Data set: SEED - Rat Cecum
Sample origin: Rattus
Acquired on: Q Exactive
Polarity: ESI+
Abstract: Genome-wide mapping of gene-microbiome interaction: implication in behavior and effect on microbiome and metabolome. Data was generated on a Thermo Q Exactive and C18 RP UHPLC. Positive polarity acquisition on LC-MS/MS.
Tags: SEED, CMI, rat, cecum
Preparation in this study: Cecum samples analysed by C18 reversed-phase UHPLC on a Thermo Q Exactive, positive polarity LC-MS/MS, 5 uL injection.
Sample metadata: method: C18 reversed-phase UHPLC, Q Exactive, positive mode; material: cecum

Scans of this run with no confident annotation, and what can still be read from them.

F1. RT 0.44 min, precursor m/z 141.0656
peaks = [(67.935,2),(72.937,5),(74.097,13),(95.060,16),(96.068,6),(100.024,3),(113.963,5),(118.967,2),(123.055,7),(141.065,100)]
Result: Ion C6H9N2O2+, likely [M+H]+ of C6H8N2O2; structure open.

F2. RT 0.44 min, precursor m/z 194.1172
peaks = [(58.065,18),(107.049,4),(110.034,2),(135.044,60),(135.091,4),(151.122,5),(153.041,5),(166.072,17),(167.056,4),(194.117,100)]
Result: Ion C11H16NO2+, likely [M+H]+ of C11H15NO2; structure open. A better scan would help confirm this.
Annotated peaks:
58.065: C3H8N+ (loss of C8H8O2)
107.049: C7H7O+ (loss of C4H9NO)
135.044: C8H7O2+ (loss of C3H9N)
194.117: C11H16NO2+ precursor

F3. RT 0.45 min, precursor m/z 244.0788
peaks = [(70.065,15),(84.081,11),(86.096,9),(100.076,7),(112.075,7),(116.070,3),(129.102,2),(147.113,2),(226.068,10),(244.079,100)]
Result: Tentative composition C8H15NNaO6+.
Annotated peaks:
70.065: C4H8N+ (loss of C4H7NaO6)
84.081: C5H10N+ (loss of C3H5NaO6)
86.096: C5H12N+ (loss of C3H3NaO6)
100.076: C5H10NO+ (loss of C3H5NaO5)
112.075: C6H10NO+ (loss of C2H5NaO5)
116.070: C5H10NO2+ (loss of C3H5NaO4)
226.068: C8H13NNaO5+ (loss of H2O)
244.079: C8H15NNaO6+ precursor

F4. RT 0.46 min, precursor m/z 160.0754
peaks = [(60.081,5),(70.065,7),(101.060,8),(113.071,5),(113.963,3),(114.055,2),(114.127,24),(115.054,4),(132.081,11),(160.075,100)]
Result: Ion C10H10NO+, likely [M+H]+ of C10H9NO; structure open.

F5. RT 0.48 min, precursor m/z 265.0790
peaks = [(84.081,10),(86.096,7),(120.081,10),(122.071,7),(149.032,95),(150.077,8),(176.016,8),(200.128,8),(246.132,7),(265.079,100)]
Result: [M+Na]+ of C10H14N2O5, probably Thymidine, Cc1cn(C2CC(O)C(CO)O2)c(=O)[nH]c1=O. Likely class: Pyrimidine nucleosides.
Annotated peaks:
84.081: C5H10N+ (loss of C5H4NNaO5)
86.096: C5H12N+ (loss of C5H2NNaO5)
120.081: C8H10N+ (loss of C2H4NNaO5)
149.032: C5H6N2NaO2+ (loss of C5H8O3)
265.079: C10H14N2NaO5+ precursor
Candidates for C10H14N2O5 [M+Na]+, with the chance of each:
Thymidine, Cc1cn(C2CC(O)C(CO)O2)c(=O)[nH]c1=O 0.78
none of these 0.22

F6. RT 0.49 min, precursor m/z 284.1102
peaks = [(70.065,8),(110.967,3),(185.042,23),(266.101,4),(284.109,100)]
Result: Tentative composition C17H18NOS+.
Annotated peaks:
70.065: C4H8N+
185.042: C12H9S+ (loss of C5H9NO)
284.109: C17H18NOS+ precursor
Candidates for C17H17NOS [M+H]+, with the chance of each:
3-(dimethylamino)-1-(3-phenylsulfanylphenyl)prop-2-en-1-one, CN(C)C=CC(=O)c1cccc(Sc2ccccc2)c1 0.07
3-(dimethylamino)-1-(4-phenylsulfanylphenyl)prop-2-en-1-one, CN(C)C=CC(=O)c1ccc(Sc2ccccc2)cc1 0.03
none of these 0.90

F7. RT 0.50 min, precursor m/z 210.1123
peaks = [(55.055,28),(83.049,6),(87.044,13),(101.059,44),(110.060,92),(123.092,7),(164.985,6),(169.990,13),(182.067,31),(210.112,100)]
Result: Tentative composition C11H16NO3+.
Annotated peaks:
55.055: C4H7+ (loss of C7H9NO3)
83.049: C5H7O+ (loss of C6H9NO2)
87.044: C4H7O2+ (loss of C7H9NO)
101.059: C5H9O2+ (loss of C6H7NO)
110.060: C6H8NO+ (loss of C5H8O2)
210.112: C11H16NO3+ precursor

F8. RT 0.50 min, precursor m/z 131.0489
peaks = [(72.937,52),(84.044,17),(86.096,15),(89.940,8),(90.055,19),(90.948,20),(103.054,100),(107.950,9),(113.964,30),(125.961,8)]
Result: Precursor loses CO to 103.054. Fragments with one fitting formula: 103.054 C8H7+. No formula scored well. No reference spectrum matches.

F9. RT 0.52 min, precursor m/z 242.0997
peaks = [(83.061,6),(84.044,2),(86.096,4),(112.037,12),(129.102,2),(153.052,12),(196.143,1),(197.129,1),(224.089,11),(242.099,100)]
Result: [M+Na]+ of C9H17NO5, probably pantothenic acid, CC(C)(CO)C(O)C(=O)NCCC(=O)O. Likely class: Organooxygen compounds.
Annotated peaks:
84.044: C4H6NO+ (loss of C5H11NaO4)
86.096: C5H12N+ (loss of C4H5NaO5)
112.037: C3H7NNaO2+ (loss of C6H10O3)
153.052: C6H10NaO3+ (loss of C3H7NO2)
224.089: C9H15NNaO4+ (loss of H2O)
242.099: C9H17NNaO5+ precursor
Candidates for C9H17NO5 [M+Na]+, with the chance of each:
pantothenic acid, CC(C)(CO)C(O)C(=O)NCCC(=O)O 0.88
none of these 0.12

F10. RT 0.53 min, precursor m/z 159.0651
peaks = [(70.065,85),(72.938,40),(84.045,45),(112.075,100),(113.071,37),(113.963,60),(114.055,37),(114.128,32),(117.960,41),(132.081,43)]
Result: Fragments with one fitting formula: 114.055 C5H8NO2+, 113.071 C5H9N2O+, 84.045 C4H6NO+. Often a marker: 84.045 (glutamate or glutamine fragment); isomers are possible. No formula scored well. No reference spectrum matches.

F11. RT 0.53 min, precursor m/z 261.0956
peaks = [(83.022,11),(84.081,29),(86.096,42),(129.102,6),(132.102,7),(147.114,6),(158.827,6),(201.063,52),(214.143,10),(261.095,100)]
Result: Tentative composition C14H14NO4+. The selected precursor is its M+1 isotope peak.

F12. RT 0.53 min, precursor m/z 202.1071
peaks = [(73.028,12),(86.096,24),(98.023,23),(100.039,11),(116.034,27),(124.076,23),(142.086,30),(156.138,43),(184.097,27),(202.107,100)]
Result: [M+H-H2O]+ of C9H17NO5, probably pantothenic acid, CC(C)(CO)C(O)C(=O)NCCC(=O)O. Likely class: Organooxygen compounds.
Annotated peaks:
73.028: C3H5O2+ (loss of C6H11NO2)
86.096: C5H12N+ (loss of C4H4O4)
98.023: C4H4NO2+ (loss of C5H12O2)
100.039: C4H6NO2+ (loss of C5H10O2)
116.034: C4H6NO3+ from *C(=O)NCCC(=O)O
124.076: C7H10NO+ (loss of C2H6O3)
142.086: C7H12NO2+ (loss of C2H4O2)
184.097: C9H14NO3+ (loss of H2O)
202.107: C9H16NO4+ precursor
Candidates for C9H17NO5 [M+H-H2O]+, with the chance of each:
pantothenic acid, CC(C)(CO)C(O)C(=O)NCCC(=O)O 0.88
none of these 0.12

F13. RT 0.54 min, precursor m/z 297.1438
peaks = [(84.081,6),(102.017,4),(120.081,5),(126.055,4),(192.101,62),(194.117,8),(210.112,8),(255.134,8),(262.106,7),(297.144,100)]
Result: Ion C14H21N2O5+, likely [M+H]+ of C14H20N2O5; structure open. Likely class: Carboxylic acids and derivatives.
Annotated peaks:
84.081: C5H10N+
120.081: C8H10N+ (loss of C6H11NO5)
126.055: C6H8NO2+ (loss of C8H13NO3)
192.101: C11H14NO2+ (loss of C3H7NO3)
194.117: C11H16NO2+ (loss of C3H5NO3)
210.112: C11H16NO3+ (loss of C3H5NO2)
255.134: C12H19N2O4+ (loss of C2H2O)
297.144: C14H21N2O5+ precursor
Candidates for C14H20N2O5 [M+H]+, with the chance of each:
CC(=O)NC(CCCCn1cc(O)c(=O)cc1C)C(=O)O (in silico) 0.10
CC(=O)NC(CCCCn1ccc(=O)c(O)c1C)C(=O)O (in silico) 0.05
CC(=O)NC(CCCCNCC(=O)c1ccco1)C(=O)O (in silico) 0.03
none of these 0.82

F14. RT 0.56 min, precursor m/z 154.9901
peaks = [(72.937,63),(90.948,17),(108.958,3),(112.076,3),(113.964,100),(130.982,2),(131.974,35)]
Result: Reads as inorganic or metal-containing ion.

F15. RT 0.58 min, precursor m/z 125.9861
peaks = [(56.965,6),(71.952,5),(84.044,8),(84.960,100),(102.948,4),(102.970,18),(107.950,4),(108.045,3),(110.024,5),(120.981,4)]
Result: Reads as calcium adduct ion (CaC3H4NO2+).

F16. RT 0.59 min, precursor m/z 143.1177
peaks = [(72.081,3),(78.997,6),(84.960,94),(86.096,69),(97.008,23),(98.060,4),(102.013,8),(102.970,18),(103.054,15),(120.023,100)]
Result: Ion C7H15N2O+, likely [M+H]+ of C7H14N2O; structure open. Much of the strong signal is not assigned to this ion.

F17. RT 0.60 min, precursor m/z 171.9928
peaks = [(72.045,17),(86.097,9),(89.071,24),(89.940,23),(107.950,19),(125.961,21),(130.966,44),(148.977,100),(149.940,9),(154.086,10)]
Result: Reads as inorganic or metal-containing ion.

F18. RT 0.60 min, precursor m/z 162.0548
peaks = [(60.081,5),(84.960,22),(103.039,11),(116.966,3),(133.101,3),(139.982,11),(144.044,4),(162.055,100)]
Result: Ion formula C9H8NO2+; adduct and structure open.

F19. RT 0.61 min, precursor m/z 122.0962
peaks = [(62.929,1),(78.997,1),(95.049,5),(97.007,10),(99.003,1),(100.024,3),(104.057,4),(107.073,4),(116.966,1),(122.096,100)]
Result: Tentative composition C8H12N+.

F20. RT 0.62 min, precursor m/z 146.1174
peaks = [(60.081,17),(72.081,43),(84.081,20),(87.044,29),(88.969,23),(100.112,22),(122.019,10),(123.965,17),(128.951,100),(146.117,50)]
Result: Ion formula C7H16NO2+; adduct and structure open.

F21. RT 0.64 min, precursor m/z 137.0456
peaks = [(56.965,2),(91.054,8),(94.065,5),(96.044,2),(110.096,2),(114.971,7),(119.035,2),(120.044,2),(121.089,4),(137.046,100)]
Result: Ion formula C5H5N4O+; adduct and structure open.

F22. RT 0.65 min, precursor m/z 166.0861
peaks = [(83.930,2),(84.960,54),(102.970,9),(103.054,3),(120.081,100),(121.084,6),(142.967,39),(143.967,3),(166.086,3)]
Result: [M+H]+ of C9H11NO2, probably Phenylalanine, NC(Cc1ccccc1)C(=O)O. Likely class: Carboxylic acids and derivatives.
Annotated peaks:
120.081: C8H10N+ phenylalanine immonium
166.086: C9H12NO2+ precursor
Candidates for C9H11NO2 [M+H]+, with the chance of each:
Phenylalanine, NC(Cc1ccccc1)C(=O)O 0.86
none of these 0.14

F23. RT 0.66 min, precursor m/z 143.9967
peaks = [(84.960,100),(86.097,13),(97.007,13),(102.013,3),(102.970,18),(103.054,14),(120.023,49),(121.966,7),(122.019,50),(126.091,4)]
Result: Reads as inorganic or metal-containing ion. A better scan would help confirm this.

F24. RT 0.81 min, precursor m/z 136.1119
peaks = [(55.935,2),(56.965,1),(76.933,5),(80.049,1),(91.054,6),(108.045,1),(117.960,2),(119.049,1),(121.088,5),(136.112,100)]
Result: Ion formula C9H14N+; adduct and structure open.

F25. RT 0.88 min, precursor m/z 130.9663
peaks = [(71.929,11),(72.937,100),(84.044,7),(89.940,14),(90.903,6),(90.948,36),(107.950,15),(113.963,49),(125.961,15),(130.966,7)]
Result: Reads as inorganic or metal-containing ion.

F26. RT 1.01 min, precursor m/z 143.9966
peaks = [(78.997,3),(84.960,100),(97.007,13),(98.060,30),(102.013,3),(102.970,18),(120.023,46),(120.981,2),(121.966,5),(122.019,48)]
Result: Reads as inorganic or metal-containing ion. A better scan would help confirm this.

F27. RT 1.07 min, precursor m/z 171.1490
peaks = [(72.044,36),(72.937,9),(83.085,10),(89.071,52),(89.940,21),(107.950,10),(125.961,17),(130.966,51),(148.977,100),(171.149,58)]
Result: Tentative composition C9H19N2O+. Much of the strong signal is not assigned to this ion.

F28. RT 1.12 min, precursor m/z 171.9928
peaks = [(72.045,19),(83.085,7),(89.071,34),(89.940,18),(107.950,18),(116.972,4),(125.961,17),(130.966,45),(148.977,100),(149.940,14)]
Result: Reads as inorganic or metal-containing ion.

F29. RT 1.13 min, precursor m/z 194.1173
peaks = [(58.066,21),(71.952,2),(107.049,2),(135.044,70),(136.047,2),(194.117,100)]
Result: Tentatively (4-carboxyphenyl)methyl-trimethylazanium, C[N+](C)(C)Cc1ccc(C(=O)O)cc1 (C11H16NO2, [M]+).
Annotated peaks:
58.066: C3H8N+ (loss of C8H8O2)
135.044: C8H7O2+ (loss of C3H9N)
194.117: C11H16NO2+ precursor
Candidates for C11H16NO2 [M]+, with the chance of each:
(4-carboxyphenyl)methyl-trimethylazanium, C[N+](C)(C)Cc1ccc(C(=O)O)cc1 0.58
(3-carboxyphenyl)methyl-trimethylazanium, C[N+](C)(C)Cc1cccc(C(=O)O)c1 0.06
none of these 0.36

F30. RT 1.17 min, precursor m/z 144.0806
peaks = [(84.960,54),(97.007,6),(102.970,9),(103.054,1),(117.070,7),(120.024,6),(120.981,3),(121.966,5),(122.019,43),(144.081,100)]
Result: Reads as inorganic or metal-containing ion. A better scan would help confirm this.

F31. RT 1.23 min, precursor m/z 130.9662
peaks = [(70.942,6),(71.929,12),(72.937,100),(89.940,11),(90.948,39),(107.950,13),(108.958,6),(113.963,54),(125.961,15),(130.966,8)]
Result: Reads as inorganic or metal-containing ion.

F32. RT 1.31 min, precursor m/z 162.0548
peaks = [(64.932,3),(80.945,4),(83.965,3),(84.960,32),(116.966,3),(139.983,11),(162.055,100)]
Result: Ion formula C9H8NO2+; adduct and structure open. A better scan would help confirm this.

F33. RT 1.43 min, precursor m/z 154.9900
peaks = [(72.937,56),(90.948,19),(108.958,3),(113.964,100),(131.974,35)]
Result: Reads as inorganic or metal-containing ion.

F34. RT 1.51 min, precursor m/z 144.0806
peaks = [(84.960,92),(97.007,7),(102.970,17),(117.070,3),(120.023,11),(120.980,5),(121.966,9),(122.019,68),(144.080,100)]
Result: Reads as inorganic or metal-containing ion. A better scan would help confirm this.
